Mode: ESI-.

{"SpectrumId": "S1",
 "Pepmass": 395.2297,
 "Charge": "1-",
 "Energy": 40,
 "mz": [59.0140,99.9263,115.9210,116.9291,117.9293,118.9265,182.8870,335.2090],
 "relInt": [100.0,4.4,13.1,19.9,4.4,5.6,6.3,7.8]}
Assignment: Formula candidates: C18H35O9-, score 0.41. It comes off at 855 s.

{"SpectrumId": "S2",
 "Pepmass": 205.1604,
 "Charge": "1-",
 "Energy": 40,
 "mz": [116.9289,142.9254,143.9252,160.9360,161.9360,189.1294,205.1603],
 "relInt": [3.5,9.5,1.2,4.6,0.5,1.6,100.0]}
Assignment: Best ion formula, uncertain: C14H21O-. It comes off at 834 s.

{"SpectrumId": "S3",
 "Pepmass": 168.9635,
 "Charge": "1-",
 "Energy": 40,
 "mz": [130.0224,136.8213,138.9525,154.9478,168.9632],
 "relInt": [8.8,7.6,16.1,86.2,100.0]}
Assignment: Reads as inorganic or metal-containing ion. (p = 0.65). It comes off at 841 s.

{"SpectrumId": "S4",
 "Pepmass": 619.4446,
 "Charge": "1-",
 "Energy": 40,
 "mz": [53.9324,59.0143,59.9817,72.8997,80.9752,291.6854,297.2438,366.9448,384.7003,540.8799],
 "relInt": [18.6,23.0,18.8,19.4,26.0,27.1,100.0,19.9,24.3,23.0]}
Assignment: Formula candidates: C33H63O10-, score 0.15. It comes off at 841 s.

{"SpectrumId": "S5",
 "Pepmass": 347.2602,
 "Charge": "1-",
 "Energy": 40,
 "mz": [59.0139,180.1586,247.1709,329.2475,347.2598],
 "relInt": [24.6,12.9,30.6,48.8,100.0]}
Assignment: C22H35O3-; most likely C22H36O3 as [M-H]-. No structure assigned. It comes off at 833 s.

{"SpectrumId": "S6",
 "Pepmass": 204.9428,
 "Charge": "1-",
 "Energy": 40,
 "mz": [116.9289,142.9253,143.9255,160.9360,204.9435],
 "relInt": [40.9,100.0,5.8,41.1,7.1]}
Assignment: Reads as inorganic or metal-containing ion. (p = 0.80). It comes off at 841 s.

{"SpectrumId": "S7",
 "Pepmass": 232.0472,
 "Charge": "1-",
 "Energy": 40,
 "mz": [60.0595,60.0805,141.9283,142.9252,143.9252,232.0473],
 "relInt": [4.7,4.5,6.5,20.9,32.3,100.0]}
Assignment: Reads as inorganic or metal-containing ion. A better scan would help confirm this. (p = 0.78). It comes off at 836 s.

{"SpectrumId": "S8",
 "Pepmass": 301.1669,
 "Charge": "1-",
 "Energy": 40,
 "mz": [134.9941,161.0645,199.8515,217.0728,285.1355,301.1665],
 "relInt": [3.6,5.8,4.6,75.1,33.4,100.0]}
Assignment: Formula candidates: C15H25O6-, score 0.84. The first would be C15H26O6 as [M-H]-. If C15H25O6-: peaks explained: 285.1355 C14H21O6-, 217.0728 C9H13O6-, 134.9941 C3H3O6-. It comes off at 844 s.

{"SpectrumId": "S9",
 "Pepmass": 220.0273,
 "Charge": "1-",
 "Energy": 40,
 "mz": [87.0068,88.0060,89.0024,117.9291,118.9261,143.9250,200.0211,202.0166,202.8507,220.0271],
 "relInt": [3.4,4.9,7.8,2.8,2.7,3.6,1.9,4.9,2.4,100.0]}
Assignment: Mass differences fit H2O to 202.0166, HF to 200.0211. It comes off at 848 s.

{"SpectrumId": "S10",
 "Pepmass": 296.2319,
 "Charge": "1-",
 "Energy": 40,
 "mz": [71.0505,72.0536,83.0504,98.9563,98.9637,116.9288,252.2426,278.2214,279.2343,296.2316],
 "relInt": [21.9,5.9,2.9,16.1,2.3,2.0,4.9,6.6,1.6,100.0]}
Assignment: Composition C18H31O3-; not identified further. What was isolated is the M+1 isotope of that ion. It comes off at 854 s.

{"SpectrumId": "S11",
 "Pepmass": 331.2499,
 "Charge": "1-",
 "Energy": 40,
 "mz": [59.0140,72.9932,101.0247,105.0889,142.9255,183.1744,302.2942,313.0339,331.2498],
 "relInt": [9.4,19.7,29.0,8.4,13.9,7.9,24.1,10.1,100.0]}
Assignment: Best ion formula, uncertain: C18H35O5-. A better scan would help confirm this. It comes off at 850 s.

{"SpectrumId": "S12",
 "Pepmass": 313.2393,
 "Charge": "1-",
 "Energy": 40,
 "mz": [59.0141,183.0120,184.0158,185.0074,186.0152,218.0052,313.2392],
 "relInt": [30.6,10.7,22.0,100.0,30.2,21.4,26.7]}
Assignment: Best ion formula, uncertain: C18H33O4-. The spectrum may be mixed. It comes off at 842 s.

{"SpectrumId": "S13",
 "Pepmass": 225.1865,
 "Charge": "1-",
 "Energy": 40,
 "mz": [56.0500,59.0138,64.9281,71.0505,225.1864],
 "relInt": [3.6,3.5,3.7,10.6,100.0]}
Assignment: C14H25O2-; most likely C14H26O2 as [M-H]-. No structure assigned. (p = 0.78). It comes off at 841 s.
Fragment ions: 59.0138: C2H3O2- | 71.0505: C4H7O- | 225.1864: precursor

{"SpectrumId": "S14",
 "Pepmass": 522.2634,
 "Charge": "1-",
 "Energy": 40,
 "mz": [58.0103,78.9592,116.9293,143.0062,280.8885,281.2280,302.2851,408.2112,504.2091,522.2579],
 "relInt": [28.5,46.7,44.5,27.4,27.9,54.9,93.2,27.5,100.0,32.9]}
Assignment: Composition C27H41NO7P-; not identified further. This ion alone may not settle the call. (p = 0.92). It comes off at 854 s.
Fragment ions: 78.9592: O3P- | 281.2280: C21H29- | 302.2851: C21H36N-

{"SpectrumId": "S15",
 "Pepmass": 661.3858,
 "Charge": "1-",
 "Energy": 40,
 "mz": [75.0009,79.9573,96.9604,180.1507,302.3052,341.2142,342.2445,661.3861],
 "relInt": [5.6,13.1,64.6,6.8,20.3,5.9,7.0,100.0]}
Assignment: C30H61O13S-; most likely C30H62O13S as [M-H]-. No structure assigned. A better scan would help confirm this. (p = 0.80). It comes off at 855 s.
Possible structures for C30H62O13S [M-H]- (probability): CCCCCCCCCCCCOCCOCCOCCOCCOCCOCCOCCOCCOCCOS(=O)(=O)O 34% | other 66%
Fragment ions: 96.9604: HO4S- | 341.2142: C22H29O3- | 661.3861: precursor

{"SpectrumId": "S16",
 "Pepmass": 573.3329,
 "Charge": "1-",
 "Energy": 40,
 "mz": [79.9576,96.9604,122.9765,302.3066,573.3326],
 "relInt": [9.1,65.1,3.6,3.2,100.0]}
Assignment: C26H53O11S-; most likely C26H54O11S as [M-H]-. No structure assigned. (p = 0.83). It comes off at 852 s.
Possible structures for C26H54O11S [M-H]- (probability): CCCCCCCCCCCCOCCOCCOCCOCCOCCOCCOCCOS(=O)(=O)O 46% | other 54%
Fragment ions: 96.9604: HO4S- | 122.9765: C2H3O4S- | 573.3326: precursor

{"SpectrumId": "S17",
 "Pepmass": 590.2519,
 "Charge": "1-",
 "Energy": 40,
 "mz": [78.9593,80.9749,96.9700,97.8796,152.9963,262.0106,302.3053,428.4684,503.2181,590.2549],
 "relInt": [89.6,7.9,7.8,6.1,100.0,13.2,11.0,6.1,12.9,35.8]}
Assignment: Tentatively the lipid LPS 22:6 (C28H44NO9P, [M+Na-2H]-). This ion alone may not settle the call. (p = 0.51). It comes off at 853 s.
Fragment ions: 78.9593: O3P- | 80.9749: H2O3P- | 96.9700: H2O4P- | 262.0106: C6H10NNaO7P- | 503.2181: C25H37NaO7P- (C3H5NO2 lost) | 590.2549: precursor

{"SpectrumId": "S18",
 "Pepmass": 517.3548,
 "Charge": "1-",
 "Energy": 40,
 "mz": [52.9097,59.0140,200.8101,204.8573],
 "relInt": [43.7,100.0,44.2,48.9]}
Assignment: Best ion formula, uncertain: C31H49O6-. Some main peaks are unassigned, so the spectrum may be mixed. It comes off at 836 s.

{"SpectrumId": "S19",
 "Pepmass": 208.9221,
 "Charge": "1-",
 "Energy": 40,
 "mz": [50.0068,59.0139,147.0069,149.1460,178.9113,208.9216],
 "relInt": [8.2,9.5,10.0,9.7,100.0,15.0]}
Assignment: Mass differences fit CH2O to 178.9113. The spectrum may be mixed. It comes off at 840 s.

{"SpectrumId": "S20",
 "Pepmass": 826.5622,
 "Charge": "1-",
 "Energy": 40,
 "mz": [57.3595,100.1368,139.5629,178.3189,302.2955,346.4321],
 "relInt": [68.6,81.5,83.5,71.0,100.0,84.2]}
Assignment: Best ion formula, uncertain: C45H81NO10P-. A better scan would help confirm this. Some main peaks are unassigned, so the spectrum may be mixed. It comes off at 840 s.

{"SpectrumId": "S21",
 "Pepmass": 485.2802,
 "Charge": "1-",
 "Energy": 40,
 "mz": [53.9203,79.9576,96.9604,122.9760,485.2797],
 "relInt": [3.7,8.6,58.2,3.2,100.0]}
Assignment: Tentatively C12-alkyl-5-ethoxy-sulfate, CCCCCCCCCCCCOCCOCCOCCOCCOCCOS(=O)(=O)O or a related isomer (C22H46O9S, [M-H]-). (p = 0.51). It comes off at 850 s.
Possible structures for C22H46O9S [M-H]- (probability): C12-alkyl-5-ethoxy-sulfate, CCCCCCCCCCCCOCCOCCOCCOCCOCCOS(=O)(=O)O 51% | other 49%
Fragment ions: 96.9604: HO4S- | 122.9760: C2H3O4S- | 485.2797: precursor

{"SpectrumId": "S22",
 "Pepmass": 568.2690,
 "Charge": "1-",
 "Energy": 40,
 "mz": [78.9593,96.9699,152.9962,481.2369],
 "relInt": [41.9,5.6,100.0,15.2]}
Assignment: Probably LPS 22:6, C28H44NO9P, as [M-H]-. (p = 0.87). It comes off at 852 s.
Fragment ions: 78.9593: O3P- | 96.9699: H2O4P- | 152.9962: C3H6O5P- | 481.2369: C25H38O7P- (C3H5NO2 lost)

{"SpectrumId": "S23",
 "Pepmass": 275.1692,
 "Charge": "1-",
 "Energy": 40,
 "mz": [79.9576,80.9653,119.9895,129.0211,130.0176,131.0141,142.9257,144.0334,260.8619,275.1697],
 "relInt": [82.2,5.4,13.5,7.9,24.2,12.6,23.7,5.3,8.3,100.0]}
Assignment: Tentatively tetradec-1-ene-1-sulfonic acid, CCCCCCCCCCCCC=CS(=O)(=O)O or a related isomer (C14H28O3S, [M-H]-). (p = 0.63). It comes off at 839 s.
Possible structures for C14H28O3S [M-H]- (probability): tetradec-1-ene-1-sulfonic acid, CCCCCCCCCCCCC=CS(=O)(=O)O 63% | other 37%
Fragment ions: 80.9653: HO3S- | 275.1697: precursor

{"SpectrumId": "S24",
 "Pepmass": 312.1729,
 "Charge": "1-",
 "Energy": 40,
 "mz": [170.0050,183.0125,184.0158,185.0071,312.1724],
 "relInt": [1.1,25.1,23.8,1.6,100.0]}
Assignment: C17H27O3S-; most likely C17H28O3S as [M-H]-. No structure assigned. What was isolated is the M+1 isotope of that ion. (p = 0.93). It comes off at 836 s.

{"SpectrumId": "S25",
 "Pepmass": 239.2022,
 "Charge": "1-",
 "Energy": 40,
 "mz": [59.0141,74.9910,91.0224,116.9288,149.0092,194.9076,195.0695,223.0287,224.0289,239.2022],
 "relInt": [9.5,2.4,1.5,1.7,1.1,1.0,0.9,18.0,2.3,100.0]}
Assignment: C15H27O2-; most likely C15H28O2 as [M-H]-. No structure assigned. It comes off at 851 s.

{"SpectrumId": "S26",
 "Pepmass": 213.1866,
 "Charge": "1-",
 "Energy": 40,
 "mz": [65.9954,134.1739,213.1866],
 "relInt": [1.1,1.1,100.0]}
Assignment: Best ion formula, uncertain: C13H25O2-. A better scan would help confirm this. It comes off at 834 s.

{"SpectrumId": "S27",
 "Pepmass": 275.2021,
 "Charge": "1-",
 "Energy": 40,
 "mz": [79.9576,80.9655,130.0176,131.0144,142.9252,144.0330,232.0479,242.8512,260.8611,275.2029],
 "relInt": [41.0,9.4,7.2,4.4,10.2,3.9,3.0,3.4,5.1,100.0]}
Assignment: Best ion formula, uncertain: C18H27O2-. This ion alone may not settle the call. It comes off at 843 s.

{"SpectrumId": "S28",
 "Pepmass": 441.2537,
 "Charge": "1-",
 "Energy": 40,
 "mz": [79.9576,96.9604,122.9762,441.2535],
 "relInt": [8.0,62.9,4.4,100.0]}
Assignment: Tentatively CCCCCCCCCCCCOCCOCCOCCOCCOS(=O)(=O)O or a related isomer (C20H42O8S, [M-H]-). (p = 0.59). It comes off at 849 s.
Possible structures for C20H42O8S [M-H]- (probability): CCCCCCCCCCCCOCCOCCOCCOCCOS(=O)(=O)O 59% | other 41%
Fragment ions: 96.9604: HO4S- | 122.9762: C2H3O4S- | 441.2535: precursor

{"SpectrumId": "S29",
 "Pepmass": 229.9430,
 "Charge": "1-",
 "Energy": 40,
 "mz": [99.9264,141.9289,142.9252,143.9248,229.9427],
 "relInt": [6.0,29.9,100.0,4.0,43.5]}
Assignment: Reads as inorganic or metal-containing ion. (p = 0.80). It comes off at 853 s.

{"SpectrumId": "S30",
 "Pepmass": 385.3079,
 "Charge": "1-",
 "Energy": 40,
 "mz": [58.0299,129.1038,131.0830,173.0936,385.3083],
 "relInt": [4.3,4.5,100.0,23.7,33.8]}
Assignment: Likely 3-hydroxyhexadecanoyl ornithine, CCCCCCCCCCCCCC(O)CC(=O)NC(CCCN)C(=O)O or a close isomer (C21H42N2O4, [M-H]-). (p = 0.83). It comes off at 851 s.
Possible structures for C21H42N2O4 [M-H]- (probability): 3-hydroxyhexadecanoyl ornithine, CCCCCCCCCCCCCC(O)CC(=O)NC(CCCN)C(=O)O 50% | other 50%
Fragment ions: 58.0299: C2H4NO- | 129.1038: C6H13N2O- | 131.0830: C5H11N2O2- | 173.0936: C7H13N2O3- | 385.3083: precursor

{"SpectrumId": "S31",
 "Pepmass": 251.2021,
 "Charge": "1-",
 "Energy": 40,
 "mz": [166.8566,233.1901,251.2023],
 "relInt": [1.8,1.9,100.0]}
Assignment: Best ion formula, uncertain: C16H27O2-. A better scan would help confirm this. It comes off at 852 s.

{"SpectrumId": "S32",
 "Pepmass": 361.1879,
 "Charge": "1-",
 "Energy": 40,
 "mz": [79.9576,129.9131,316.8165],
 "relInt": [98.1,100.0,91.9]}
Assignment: Best ion formula, uncertain: C17H29O8-. It comes off at 845 s.

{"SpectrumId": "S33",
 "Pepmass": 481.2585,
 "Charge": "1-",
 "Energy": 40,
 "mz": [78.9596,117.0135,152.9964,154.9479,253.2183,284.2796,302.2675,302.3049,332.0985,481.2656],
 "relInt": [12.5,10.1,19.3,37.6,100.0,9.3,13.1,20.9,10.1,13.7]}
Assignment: Probably LPG 16:1, C22H43O9P, as [M-H]-. (p = 0.80). It comes off at 845 s.
Fragment ions: 78.9596: O3P- | 152.9964: C3H6O5P- | 253.2183: C16H29O2-

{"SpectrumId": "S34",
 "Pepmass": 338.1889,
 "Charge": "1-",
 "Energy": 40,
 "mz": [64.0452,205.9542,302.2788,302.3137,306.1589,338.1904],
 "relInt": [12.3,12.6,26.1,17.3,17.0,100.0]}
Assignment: Best ion formula, uncertain: C20H24N3O2-. A better scan would help confirm this. It comes off at 851 s.

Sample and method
Species: Mus musculus
Mass spectrometer: Thermo Q Exactive HF hybrid Orbitrap
Genotype: Shank3b knockout
Material: anterior cingulate cortex
Sample: treatment: KO; chromatography: Reversed phase; Thermo Hypersil GOLD aQ (100 x 2.1mm,1.9um); sample source: Anterior Cingulate Cortex
Data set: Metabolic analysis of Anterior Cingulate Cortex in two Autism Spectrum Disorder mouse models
